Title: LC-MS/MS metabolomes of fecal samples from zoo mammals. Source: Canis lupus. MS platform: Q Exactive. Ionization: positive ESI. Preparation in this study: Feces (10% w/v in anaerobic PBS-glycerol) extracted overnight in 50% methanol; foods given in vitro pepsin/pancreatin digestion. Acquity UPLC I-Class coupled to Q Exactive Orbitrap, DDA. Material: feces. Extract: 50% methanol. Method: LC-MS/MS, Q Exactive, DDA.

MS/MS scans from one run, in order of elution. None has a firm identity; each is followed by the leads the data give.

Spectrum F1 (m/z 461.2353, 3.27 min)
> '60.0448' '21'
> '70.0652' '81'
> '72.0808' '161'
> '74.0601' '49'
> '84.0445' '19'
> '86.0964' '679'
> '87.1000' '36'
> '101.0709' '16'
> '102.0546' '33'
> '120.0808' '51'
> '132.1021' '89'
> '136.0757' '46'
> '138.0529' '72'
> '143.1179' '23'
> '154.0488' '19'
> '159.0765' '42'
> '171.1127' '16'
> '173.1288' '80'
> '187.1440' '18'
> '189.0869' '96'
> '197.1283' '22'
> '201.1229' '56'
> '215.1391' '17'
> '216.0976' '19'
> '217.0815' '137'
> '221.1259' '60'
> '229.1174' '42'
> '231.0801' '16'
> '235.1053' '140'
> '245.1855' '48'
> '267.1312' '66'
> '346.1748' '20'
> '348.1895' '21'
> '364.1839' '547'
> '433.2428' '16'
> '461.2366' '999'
Best ion formula, uncertain: C21H34N4NaO6+.
Peak formulas, by exact mass: 70.0652 C4H8N+; 72.0808 C4H10N+; 74.0601 C3H8NO+; 86.0964 C5H12N+; 102.0546 C4H8NO2+; 120.0808 C8H10N+; 132.1021 C6H14NO2+; 136.0757 C8H10NO+; 138.0529 C5H9NNaO2+; 159.0765 C6H11N2O3+; 173.1288 C8H17N2O2+; 189.0869 C7H13N2O4+; 201.1229 C9H17N2O3+; 217.0815 C8H13N2O5+; 221.1259 C10H18N2NaO2+; 229.1174 C10H17N2O4+; 235.1053 C10H16N2NaO3+; 245.1855 C12H25N2O3+; 267.1312 C11H20N2NaO4+; 364.1839 C16H27N3NaO5+; 461.2366 C21H34N4NaO6+ precursor

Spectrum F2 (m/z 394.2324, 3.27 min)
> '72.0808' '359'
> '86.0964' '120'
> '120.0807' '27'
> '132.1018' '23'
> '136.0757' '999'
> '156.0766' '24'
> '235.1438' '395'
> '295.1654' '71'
[M+H]+ of C20H31N3O5; a weak lead is Tyr-Val-Leu, CC(C)CC(NC(=O)C(NC(=O)C(N)Cc1ccc(O)cc1)C(C)C)C(=O)O or something close to it.
Ranked candidates for C20H31N3O5 [M+H]+: Tyr-Val-Leu, CC(C)CC(NC(=O)C(NC(=O)C(N)Cc1ccc(O)cc1)C(C)C)C(=O)O, p=0.25; Tyr-Val-Ile, CCC(C)C(NC(=O)C(NC(=O)C(N)Cc1ccc(O)cc1)C(C)C)C(=O)O, p=0.07; something else, p=0.68
Peak formulas, by exact mass: 72.0808 C4H10N+; 86.0964 C5H12N+; 136.0757 C8H10NO+; 235.1438 C13H19N2O2+; 295.1654 C15H23N2O4+

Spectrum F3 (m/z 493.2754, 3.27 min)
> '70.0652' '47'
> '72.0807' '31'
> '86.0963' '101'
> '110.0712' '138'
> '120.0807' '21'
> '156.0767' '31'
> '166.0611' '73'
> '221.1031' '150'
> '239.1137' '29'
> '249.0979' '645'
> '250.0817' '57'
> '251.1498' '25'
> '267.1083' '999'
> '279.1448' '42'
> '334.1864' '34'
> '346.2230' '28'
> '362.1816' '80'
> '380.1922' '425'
Best ion formula, uncertain: C23H37N6O6+.
Peak formulas, by exact mass: 70.0652 C4H8N+; 86.0963 C5H12N+; 110.0712 C5H8N3+; 166.0611 C7H8N3O2+; 221.1031 C10H13N4O2+; 249.0979 C11H13N4O3+; 250.0817 C11H12N3O4+; 267.1083 C11H15N4O4+; 279.1448 C13H19N4O3+; 362.1816 C17H24N5O4+; 380.1922 C17H26N5O5+
